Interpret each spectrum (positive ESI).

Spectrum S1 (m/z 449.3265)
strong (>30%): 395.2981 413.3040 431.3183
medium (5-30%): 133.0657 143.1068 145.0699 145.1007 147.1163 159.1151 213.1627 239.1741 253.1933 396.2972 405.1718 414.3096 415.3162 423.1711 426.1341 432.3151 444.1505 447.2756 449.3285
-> The ion is C27H45O5+. This scan alone may not settle the call. Retention 5.3 min.

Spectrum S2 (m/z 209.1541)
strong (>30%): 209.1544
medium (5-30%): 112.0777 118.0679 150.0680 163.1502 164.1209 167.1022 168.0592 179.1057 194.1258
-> Tentative composition C13H21O2+. This scan alone may not settle the call. Retention 5.4 min.

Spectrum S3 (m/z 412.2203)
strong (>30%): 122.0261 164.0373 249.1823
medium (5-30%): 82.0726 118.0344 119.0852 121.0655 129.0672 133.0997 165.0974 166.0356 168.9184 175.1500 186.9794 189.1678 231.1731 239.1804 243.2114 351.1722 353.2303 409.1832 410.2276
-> By mass alone: 121.0655 C8H9O+, 119.0852 C9H11+. Retention 5.5 min.

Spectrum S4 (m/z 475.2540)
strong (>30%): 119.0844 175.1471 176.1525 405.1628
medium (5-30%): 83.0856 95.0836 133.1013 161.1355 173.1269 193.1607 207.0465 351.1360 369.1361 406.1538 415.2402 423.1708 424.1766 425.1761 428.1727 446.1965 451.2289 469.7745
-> By mass alone: 133.1013 C10H13+, 83.0856 C6H11+. Retention 5.5 min.

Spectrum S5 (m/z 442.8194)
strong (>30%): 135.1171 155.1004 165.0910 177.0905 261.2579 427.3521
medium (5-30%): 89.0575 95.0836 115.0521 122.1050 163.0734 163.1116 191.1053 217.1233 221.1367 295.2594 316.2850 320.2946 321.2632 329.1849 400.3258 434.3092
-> By mass alone: 135.1171 C10H15+. Retention 7.5 min.

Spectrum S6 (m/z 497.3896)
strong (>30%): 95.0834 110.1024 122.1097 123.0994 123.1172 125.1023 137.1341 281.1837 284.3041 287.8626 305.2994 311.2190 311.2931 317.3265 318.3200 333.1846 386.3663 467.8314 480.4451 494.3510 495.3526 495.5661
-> Mass differences fit C6H12O6 to 317.3265. By mass alone: 123.1172 C9H15+. Retention 8.1 min.

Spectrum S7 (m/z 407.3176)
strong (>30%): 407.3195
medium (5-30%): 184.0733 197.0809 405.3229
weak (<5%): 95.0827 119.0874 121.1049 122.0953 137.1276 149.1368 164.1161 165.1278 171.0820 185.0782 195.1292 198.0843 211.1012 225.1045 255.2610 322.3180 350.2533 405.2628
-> By mass alone: 165.1278 C11H17O+. Retention 8.3 min.

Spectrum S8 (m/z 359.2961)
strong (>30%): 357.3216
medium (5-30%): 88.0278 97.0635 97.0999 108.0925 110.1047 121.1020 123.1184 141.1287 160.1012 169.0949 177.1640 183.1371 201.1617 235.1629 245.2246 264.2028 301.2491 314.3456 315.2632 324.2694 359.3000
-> By mass alone: 121.1020 C9H13+. Retention 8.5 min.

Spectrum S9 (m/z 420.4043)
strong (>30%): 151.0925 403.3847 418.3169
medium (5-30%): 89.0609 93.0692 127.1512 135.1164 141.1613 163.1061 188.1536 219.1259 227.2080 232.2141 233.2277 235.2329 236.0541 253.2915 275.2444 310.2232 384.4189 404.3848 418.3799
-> Ion C24H54NO4+, likely [M+NH4]+ of C24H50O4; structure open. Retention 8.6 min.

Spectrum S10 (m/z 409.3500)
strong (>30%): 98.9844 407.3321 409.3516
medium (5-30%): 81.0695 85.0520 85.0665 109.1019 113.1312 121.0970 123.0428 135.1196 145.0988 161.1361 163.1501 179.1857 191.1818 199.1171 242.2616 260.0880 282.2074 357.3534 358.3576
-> By mass alone: 121.0970 C4H13N2O2+, 109.1019 C8H13+, 81.0695 C6H9+. Retention 8.8 min.

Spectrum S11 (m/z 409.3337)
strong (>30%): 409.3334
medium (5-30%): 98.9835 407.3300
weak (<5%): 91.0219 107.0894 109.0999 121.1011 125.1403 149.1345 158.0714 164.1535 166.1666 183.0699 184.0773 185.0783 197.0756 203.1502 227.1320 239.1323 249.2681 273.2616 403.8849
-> By mass alone: 158.0714 C9H8N3+, 121.1011 C9H13+. Retention 8.8 min.

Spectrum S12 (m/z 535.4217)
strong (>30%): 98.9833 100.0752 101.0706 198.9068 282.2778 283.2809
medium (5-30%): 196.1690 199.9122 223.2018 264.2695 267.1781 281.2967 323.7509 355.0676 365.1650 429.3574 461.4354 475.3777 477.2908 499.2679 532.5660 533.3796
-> By mass alone: 101.0706 C4H9N2O+. Retention 8.9 min.

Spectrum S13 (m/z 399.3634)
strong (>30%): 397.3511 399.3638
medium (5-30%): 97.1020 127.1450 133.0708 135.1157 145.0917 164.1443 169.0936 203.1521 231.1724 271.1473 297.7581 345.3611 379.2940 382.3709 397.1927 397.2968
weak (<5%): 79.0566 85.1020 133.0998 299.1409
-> Tentative composition C28H47O+. This scan alone may not settle the call. Retention 8.9 min.

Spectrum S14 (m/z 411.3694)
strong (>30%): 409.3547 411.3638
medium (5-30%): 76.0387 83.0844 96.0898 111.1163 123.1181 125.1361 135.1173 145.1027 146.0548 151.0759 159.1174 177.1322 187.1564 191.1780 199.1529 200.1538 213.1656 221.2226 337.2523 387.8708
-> By mass alone: 159.1174 C12H15+, 135.1173 C10H15+, 111.1163 C8H15+, 76.0387 C2H6NO2+. Formula candidates: C23H47N4O2+, score 0.11. Retention 9.1 min.

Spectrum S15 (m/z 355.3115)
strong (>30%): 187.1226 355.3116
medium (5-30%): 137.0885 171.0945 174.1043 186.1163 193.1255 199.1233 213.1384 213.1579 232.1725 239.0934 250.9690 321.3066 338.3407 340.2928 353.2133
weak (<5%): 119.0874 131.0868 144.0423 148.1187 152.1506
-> Tentative composition C24H39N2+. Retention 9.2 min.
Peak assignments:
  355.3116: C24H39N2+ (precursor)
  213.1384: C14H17N2+
  199.1233: C13H15N2+
  187.1226: C12H15N2+
  186.1163: C12H14N2+•

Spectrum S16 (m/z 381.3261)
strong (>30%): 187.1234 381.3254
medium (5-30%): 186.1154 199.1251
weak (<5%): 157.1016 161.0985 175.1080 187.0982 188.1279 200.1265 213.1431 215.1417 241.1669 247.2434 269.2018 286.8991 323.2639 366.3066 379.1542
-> By mass alone: 157.1016 C12H13+. Formula candidates: C26H41N2+, score 0.12. Retention 9.3 min.

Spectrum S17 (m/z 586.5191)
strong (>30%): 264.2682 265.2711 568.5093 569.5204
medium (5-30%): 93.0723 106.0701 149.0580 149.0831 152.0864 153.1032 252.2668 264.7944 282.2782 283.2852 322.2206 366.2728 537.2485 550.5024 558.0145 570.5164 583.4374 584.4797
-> A weak lead: Cer 36:2;O2, C36H69NO3, [M+Na]+. Another ion of the same compound would help confirm this. Retention 9.4 min.
Peak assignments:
  568.5093: C36H67NNaO2+
  282.2782: C18H36NO+
  264.2682: C18H34N+
  149.0580: C7H10NaO2+

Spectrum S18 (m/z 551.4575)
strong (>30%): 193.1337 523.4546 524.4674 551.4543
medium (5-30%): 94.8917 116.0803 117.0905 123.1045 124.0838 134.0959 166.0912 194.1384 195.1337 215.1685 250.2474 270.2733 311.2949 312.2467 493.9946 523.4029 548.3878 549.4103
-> By mass alone: 134.0959 C9H12N+. Retention 9.5 min.

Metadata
Sample origin: Homo sapiens
Instrument: maXis impact HD
Material: stool (fecal swab)
Method: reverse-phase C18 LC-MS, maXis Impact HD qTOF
Extract: 90% ethanol-water
Data set: American Gut Phase 1 - Metabolomics
MassIVE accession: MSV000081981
